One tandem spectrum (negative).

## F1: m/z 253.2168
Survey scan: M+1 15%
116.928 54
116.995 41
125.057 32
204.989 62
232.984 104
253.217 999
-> Ion formula probably C16H29O2-. Possibly formed in the source. Elutes at 538 s. Collision energy 40.

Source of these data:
Species: Edwardsiella tarda
Acquired on: Agilent 6470A
Preparation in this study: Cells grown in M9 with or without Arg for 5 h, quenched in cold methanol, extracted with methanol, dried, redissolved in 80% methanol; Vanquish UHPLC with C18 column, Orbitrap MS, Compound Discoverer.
Sample metadata: treatment: exogenous L-arginine; medium: M9 minimal medium; time: 5 h; strain: ATCC 15947; material: Bacterial cells
Project: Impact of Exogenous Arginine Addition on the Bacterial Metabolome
